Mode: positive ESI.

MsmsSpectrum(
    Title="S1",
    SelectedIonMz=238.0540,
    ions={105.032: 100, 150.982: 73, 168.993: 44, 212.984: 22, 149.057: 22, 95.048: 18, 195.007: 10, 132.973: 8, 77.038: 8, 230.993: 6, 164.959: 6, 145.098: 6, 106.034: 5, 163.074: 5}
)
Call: Probably not a sample metabolite as such: iron adduct ion, FeC7H20NO2S+. (p = 0.82). RT 3.7 min.

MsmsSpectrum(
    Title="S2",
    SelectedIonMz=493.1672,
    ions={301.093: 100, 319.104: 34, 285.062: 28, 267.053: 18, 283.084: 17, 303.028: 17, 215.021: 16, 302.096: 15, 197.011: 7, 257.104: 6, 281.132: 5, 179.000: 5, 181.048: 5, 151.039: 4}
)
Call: Formula candidates: C19H29N2O13+ 0.15. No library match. RT 3.8 min.

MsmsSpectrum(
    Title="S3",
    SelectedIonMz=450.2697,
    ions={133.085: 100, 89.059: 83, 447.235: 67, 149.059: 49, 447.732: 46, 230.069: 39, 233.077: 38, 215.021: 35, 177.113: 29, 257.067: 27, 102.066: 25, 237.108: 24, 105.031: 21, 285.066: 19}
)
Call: Low-mass fragments fit 89.059 C4H9O2+. Commonly read as 89.059 (polyethylene glycol unit), though other structures fit. No confident formula. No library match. RT 3.8 min.

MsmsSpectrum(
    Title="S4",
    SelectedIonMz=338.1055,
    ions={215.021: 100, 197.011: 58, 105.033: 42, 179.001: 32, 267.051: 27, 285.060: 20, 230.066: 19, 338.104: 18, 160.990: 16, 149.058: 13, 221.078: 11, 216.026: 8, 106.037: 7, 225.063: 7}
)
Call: Tentative composition C18H18NaO5+. What was isolated is the M+1 isotope of that ion. RT 3.8 min.

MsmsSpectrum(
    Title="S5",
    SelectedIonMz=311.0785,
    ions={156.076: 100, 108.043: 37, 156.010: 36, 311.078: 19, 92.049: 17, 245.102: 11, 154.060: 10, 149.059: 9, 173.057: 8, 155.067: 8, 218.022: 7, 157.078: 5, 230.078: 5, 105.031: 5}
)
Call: Likely Sulfadimethoxine, COc1cc(NS(=O)(=O)c2ccc(N)cc2)nc(OC)n1 (C12H14N4O4S, [M+H]+). (p = 0.78). RT 3.9 min.
Assigned peaks: 92.049 C6H6N+; 105.031 C2H5N2O3+; 154.060 C6H8N3O2+ loss of C6H7NO2S; 156.076 C6H10N3O2+ loss of C6H5NO2S; 173.057 C6H9N2O4+ loss of C6H6N2S; 245.102 C12H13N4O2+ loss of H2O2S; 311.078 C12H15N4O4S+ precursor
Structure candidates for C12H14N4O4S [M+H]+, most likely first: Sulfadimethoxine, COc1cc(NS(=O)(=O)c2ccc(N)cc2)nc(OC)n1, p=78%; sulphamoprine, COc1cc(OC)nc(NS(=O)(=O)c2ccc(N)cc2)n1, p=9%; Sulfadoxine, COc1ncnc(NS(=O)(=O)c2ccc(N)cc2)c1OC, p=5%; something else, p=8%

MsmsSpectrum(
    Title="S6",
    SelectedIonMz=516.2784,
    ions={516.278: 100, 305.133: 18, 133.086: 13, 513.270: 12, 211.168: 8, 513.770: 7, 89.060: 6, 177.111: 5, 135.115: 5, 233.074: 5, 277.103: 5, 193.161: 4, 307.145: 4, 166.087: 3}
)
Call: Low-mass fragments fit 89.060 C4H9O2+. Commonly read as 89.060 (polyethylene glycol unit), though other structures fit. No confident formula. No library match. RT 3.9 min.

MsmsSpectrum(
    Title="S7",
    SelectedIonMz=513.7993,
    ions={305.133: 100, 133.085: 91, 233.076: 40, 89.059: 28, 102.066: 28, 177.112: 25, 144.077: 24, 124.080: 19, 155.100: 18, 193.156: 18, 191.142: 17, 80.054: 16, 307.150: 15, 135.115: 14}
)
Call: Low-mass fragments fit 89.059 C4H9O2+. Commonly read as 89.059 (polyethylene glycol unit), though other structures fit. No confident formula. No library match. RT 3.9 min.

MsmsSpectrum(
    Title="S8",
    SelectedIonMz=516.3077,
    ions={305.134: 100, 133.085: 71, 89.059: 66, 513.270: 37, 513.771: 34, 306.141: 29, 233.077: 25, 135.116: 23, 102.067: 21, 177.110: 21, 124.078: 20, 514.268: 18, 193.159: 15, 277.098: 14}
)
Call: Low-mass fragments fit 89.059 C4H9O2+. Commonly read as 89.059 (polyethylene glycol unit), though other structures fit. No confident formula. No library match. RT 3.9 min.

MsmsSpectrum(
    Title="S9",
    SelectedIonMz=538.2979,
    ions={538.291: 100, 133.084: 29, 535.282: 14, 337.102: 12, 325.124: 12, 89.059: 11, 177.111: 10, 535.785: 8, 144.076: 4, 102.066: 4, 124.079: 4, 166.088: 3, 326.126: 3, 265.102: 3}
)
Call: Low-mass fragments fit 89.059 C4H9O2+. Commonly read as 89.059 (polyethylene glycol unit), though other structures fit. No confident formula. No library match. RT 4.0 min.

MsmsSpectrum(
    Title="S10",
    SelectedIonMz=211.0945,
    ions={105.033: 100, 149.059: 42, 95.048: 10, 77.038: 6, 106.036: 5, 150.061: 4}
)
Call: Likely 2-(2-Hydroxyethoxy)ethyl benzoate, O=C(OCCOCCO)c1ccccc1 (C11H14O4, [M+H]+). Class: Benzene and substituted derivatives. (p = 0.75). RT 4.0 min.
Assigned peaks: 77.038 C6H5+ phenyl; 95.048 C6H7O+ loss of C5H8O3; 105.033 C7H5O+ benzoyl; 149.059 C9H9O2+ loss of C2H6O2
Structure candidates for C11H14O4 [M+H]+, most likely first: 2-(2-Hydroxyethoxy)ethyl benzoate, O=C(OCCOCCO)c1ccccc1, p=75%; something else, p=25%

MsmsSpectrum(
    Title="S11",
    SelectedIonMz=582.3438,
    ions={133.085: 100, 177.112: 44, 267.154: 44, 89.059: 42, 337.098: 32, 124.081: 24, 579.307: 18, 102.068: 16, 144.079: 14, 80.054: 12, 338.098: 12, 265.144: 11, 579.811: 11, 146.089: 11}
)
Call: Low-mass fragments fit 89.059 C4H9O2+. Commonly read as 89.059 (polyethylene glycol unit), though other structures fit. No confident formula. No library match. RT 4.1 min.

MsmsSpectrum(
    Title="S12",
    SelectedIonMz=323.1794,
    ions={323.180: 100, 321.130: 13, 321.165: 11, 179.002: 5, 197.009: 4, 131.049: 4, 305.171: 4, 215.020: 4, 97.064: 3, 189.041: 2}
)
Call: Ion formula C16H28NaO5+; adduct and structure open. This scan alone may not settle the call. RT 4.1 min.

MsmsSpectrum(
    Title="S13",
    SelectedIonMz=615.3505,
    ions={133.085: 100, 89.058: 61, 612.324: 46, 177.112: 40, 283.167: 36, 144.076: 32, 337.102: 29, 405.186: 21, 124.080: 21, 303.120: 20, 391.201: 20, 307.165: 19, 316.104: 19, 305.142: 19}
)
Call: Low-mass fragments fit 89.058 C4H9O2+. Commonly read as 89.058 (polyethylene glycol unit), though other structures fit. No confident formula. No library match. RT 4.1 min.

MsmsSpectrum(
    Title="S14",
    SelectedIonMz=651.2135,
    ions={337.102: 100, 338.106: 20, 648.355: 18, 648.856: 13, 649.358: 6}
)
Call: Tentative composition C36H36NaO10+. (p = 0.87). RT 4.1 min.

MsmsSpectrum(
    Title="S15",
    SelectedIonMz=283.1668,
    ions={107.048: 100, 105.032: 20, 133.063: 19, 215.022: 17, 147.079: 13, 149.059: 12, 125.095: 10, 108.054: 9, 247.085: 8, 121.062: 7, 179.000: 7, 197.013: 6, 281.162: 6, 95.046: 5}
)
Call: Tentative composition C19H23O2+. This scan alone may not settle the call. (p = 0.81). RT 4.2 min.
Assigned peaks: 105.032 C7H5O+ loss of C12H18O; 107.048 C7H7O+ loss of C12H16O; 125.095 C8H13O+ loss of C11H10O; 149.059 C9H9O2+ loss of C10H14

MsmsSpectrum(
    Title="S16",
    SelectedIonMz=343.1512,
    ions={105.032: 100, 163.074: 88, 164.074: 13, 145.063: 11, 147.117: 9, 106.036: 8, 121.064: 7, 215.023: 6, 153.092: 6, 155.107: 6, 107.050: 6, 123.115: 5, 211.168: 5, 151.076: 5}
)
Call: Tentatively Di(propylene glycol) dibenzoate, CC(COCC(C)OC(=O)c1ccccc1)OC(=O)c1ccccc1 (C20H22O5, [M+H]+). Class: Benzene and substituted derivatives. (p = 0.57). RT 4.3 min.
Assigned peaks: 105.032 C7H5O+; 107.050 C7H7O+; 121.064 C8H9O+; 145.063 C10H9O+ loss of C10H14O4; 147.117 C11H15+ loss of C9H8O5; 151.076 C9H11O2+ loss of C11H12O3; 153.092 C9H13O2+ loss of C11H10O3; 155.107 C9H15O2+ loss of C11H8O3; 163.074 C10H11O2+ loss of C10H12O3
Structure candidates for C20H22O5 [M+H]+, most likely first: Di(propylene glycol) dibenzoate, CC(COCC(C)OC(=O)c1ccccc1)OC(=O)c1ccccc1, p=57%; 2-(2-benzoyloxypropoxy)propyl benzoate, CC(COC(=O)c1ccccc1)OCC(C)OC(=O)c1ccccc1, p=11%; 3-(3-benzoyloxypropoxy)propyl benzoate, O=C(OCCCOCCCOC(=O)c1ccccc1)c1ccccc1, p=10%; 2-(1-benzoyloxypropan-2-yloxy)propyl benzoate, CC(COC(=O)c1ccccc1)OC(C)COC(=O)c1ccccc1, p=9%; something else, p=13%

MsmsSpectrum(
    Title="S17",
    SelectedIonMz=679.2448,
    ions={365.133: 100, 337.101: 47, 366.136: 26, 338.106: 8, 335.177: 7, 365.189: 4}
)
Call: Tentative composition C34H40NaO13+. This ion alone may not settle the call. (p = 0.53). RT 4.3 min.

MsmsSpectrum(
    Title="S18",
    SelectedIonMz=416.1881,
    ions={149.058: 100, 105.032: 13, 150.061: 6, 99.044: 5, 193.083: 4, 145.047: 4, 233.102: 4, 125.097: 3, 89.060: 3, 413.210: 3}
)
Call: Tentative composition C19H30NO9+. This scan alone may not settle the call. Much of the strong signal is not assigned to this ion. RT 4.5 min.

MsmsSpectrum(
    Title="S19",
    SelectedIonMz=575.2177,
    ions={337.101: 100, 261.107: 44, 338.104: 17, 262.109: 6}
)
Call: Tentative composition C31H36NaO9+. (p = 0.60). RT 4.5 min.
Assigned peaks: 337.101 C18H18NaO5+

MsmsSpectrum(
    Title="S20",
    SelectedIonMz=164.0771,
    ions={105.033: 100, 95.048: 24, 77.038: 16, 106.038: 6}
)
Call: Ion formula C10H11O2+; adduct and structure open. What was isolated is the M+1 isotope of that ion. (p = 0.93). RT 4.5 min.

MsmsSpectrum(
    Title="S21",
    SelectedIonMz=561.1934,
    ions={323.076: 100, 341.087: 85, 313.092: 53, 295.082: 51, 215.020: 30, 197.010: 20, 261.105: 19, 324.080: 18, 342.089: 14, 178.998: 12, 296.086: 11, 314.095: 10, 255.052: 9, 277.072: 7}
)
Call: Formula candidates: C23H33N2O14+ 0.52. If right, neutral C23H32N2O14, [M+H]+. Under C23H33N2O14+: fragments: 313.092 C14H17O8+, 295.082 C14H15O7+, 277.072 C14H13O6+, 255.052 C11H11O7+, 215.020 C8H7O7+, 197.010 C8H5O6+. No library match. RT 4.6 min.

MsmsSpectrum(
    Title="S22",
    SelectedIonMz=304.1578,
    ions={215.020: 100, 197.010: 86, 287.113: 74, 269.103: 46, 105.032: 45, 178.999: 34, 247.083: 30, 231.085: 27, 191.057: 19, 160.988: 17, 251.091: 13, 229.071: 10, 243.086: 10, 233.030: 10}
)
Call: Probably not a sample metabolite as such: calcium adduct ion, CaC16H26NO2+. (p = 0.56). RT 4.7 min.

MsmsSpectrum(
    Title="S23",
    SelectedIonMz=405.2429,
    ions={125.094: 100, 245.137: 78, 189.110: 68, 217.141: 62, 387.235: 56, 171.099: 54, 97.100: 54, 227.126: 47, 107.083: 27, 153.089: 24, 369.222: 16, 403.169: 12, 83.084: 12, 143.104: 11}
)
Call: Precursor loses H2O to 387.235, 2 H2O to 369.222. Low-mass fragments fit 97.100 C7H13+, 83.084 C6H11+. No confident formula. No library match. RT 4.7 min.

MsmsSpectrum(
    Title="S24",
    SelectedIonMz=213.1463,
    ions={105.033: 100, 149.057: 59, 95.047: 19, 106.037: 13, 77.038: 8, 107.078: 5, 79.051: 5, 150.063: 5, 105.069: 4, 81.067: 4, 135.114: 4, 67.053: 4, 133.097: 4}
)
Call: Ion formula C12H21O3+; adduct and structure open. This scan alone may not settle the call. (p = 0.95). RT 4.7 min.
Assigned peaks: 67.053 C5H7+ loss of C7H14O3; 77.038 C6H5+ loss of C6H16O3; 105.033 C7H5O+ loss of C5H16O2; 105.069 C8H9+ loss of C4H12O3

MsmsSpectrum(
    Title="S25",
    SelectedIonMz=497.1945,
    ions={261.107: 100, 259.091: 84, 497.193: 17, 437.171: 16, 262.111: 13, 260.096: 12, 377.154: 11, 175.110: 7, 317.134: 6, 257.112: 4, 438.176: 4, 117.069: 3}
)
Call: Tentative composition C22H34NaO11+. This scan alone may not settle the call. Much of the strong signal is not assigned to this ion. RT 4.8 min.

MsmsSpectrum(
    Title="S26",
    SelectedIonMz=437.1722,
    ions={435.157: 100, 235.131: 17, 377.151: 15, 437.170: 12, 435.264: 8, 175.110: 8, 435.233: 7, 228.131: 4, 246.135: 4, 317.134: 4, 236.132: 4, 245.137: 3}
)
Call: C20H30NaO9+; most likely C20H30O9 as [M+Na]+. No structure assigned. Much of the strong signal is not assigned to this ion. RT 4.8 min.

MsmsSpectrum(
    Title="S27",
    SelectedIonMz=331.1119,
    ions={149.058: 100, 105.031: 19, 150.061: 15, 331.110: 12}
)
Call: C16H20NaO6+; most likely C16H20O6 as [M+Na]+. No structure assigned. (p = 0.83). RT 4.8 min.
Assigned peaks: 105.031 C5H6NaO+; 149.058 C7H10NaO2+ loss of C9H10O4
Structure candidates for C16H20O6 [M+Na]+, most likely first: 2-[2-(2-prop-2-enoyloxyethoxy)ethoxy]ethyl benzoate, C=CC(=O)OCCOCCOCCOC(=O)c1ccccc1, p=9%; CCOC(=O)CC1(C2(c3ccccc3)OCCO2)OCCO1, p=8%; something else, p=83%

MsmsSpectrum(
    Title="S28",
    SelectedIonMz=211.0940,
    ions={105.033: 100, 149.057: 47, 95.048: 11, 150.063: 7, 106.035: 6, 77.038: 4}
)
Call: Likely 2-(2-Hydroxyethoxy)ethyl benzoate, O=C(OCCOCCO)c1ccccc1 (C11H14O4, [M+H]+). Class: Benzene and substituted derivatives. (p = 0.75). RT 4.8 min.
Assigned peaks: 95.048 C6H7O+ loss of C5H8O3; 105.033 C7H5O+ benzoyl
Structure candidates for C11H14O4 [M+H]+, most likely first: 2-(2-Hydroxyethoxy)ethyl benzoate, O=C(OCCOCCO)c1ccccc1, p=75%; something else, p=25%

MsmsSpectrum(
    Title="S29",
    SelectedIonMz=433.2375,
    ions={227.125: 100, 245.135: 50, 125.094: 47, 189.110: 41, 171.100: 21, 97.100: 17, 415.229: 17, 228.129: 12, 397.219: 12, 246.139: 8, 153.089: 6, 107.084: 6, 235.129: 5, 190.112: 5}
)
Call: Precursor loses H2O to 415.229, 2 H2O to 397.219. Low-mass fragments fit 97.100 C7H13+. No confident formula. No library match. RT 4.8 min.

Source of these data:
Species: Homo sapiens
Acquired on: maXis
Preparation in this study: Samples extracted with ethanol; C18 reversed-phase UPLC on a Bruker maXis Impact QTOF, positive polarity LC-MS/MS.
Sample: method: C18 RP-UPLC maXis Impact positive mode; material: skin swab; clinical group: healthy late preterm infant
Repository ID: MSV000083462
